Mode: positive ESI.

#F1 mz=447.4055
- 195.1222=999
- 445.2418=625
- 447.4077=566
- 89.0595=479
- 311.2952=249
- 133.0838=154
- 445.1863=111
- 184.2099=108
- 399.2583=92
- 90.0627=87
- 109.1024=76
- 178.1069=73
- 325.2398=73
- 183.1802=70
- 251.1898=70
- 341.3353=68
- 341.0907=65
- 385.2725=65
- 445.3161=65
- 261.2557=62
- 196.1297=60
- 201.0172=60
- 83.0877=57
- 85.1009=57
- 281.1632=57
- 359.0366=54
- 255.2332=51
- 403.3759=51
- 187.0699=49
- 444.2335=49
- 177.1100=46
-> Fragments with one fitting formula: 89.0595 C4H9O2+, 85.1009 C6H13+. Formula: undetermined. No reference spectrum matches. RT = 510 s

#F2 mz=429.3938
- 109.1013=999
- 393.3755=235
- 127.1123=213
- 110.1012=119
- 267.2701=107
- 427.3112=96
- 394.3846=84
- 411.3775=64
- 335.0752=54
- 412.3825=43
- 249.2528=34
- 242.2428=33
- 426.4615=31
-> Composition C26H53O4+; not identified further. This scan alone may not settle the call. Estimated probability 0.91. RT = 502 s

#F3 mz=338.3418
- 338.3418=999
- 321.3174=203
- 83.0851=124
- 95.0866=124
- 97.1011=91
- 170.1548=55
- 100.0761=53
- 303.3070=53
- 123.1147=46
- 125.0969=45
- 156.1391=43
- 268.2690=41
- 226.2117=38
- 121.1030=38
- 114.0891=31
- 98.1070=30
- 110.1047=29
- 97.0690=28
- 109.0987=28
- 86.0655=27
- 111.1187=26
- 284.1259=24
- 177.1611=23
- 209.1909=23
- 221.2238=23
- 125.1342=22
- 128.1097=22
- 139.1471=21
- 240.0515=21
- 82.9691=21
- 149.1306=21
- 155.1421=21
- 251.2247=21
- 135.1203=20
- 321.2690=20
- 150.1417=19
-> Composition C22H44NO+; not identified further. RT = 503 s

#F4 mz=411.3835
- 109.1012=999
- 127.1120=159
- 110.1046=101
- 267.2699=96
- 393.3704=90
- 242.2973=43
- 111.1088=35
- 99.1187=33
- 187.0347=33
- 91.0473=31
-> Ion C26H51O3+, likely [M+H]+ of C26H50O3; structure open. This scan alone may not settle the call. Estimated probability 0.71. RT = 501 s.
Structure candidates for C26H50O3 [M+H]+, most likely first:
4-(oxolan-2-yl)butan-2-yl octadecanoate, CCCCCCCCCCCCCCCCCC(=O)OC(C)CCC1CCCO1 (9%)
6-(oxiran-2-yl)hexyl octadecanoate, CCCCCCCCCCCCCCCCCC(=O)OCCCCCCC1CO1 (3%)
none of these (88%)

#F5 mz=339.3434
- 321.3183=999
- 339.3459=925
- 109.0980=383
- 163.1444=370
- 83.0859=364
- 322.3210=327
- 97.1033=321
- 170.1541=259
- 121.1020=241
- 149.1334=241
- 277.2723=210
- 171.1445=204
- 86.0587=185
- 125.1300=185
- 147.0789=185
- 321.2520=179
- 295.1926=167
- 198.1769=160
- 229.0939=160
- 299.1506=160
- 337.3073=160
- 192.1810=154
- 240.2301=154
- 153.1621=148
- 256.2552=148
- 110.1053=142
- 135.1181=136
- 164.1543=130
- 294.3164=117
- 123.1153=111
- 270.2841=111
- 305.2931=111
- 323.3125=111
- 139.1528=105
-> Fragments with one fitting formula: 83.0859 C6H11+. Formula: undetermined. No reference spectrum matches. RT = 504 s

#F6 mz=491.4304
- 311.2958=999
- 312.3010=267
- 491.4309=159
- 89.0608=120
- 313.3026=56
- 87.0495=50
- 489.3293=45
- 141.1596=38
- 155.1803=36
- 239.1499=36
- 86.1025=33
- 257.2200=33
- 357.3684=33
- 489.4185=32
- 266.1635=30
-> Composition C28H59O6+; not identified further. This scan alone may not settle the call. Some main peaks are unassigned, so the spectrum may be mixed. RT = 509 s

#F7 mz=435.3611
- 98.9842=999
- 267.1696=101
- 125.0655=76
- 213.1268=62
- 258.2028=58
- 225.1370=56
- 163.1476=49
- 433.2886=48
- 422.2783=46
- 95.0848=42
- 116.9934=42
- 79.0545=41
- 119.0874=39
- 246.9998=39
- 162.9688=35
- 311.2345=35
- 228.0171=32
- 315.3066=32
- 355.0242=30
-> [M+H]+ of C24H51O4P; best candidate, uncertain: Tris(2-ethylhexyl)phosphate, CCCCC(CC)COP(=O)(OCC(CC)CCCC)OCC(CC)CCCC. Estimated probability 0.65. RT = 499 s.
Structure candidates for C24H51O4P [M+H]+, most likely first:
Tris(2-ethylhexyl)phosphate, CCCCC(CC)COP(=O)(OCC(CC)CCCC)OCC(CC)CCCC (65%)
dodecyl dihexyl phosphate, CCCCCCCCCCCCOP(=O)(OCCCCCC)OCCCCCC (5%)
none of these (30%)

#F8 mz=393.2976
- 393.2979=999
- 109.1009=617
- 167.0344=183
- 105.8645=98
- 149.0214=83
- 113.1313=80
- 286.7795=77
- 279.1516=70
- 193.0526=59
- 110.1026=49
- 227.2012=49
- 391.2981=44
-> Best ion formula, uncertain: C24H41O4+. Estimated probability 0.55. RT = 501 s

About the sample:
Organism: Homo sapiens
Mass spectrometer: maXis impact HD
Method: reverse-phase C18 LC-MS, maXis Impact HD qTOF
Extract: 90% ethanol-water
Material: stool (fecal swab)
Study: American Gut Phase 1 - Metabolomics
Tags: human, stool, fecal, metabolome
Repository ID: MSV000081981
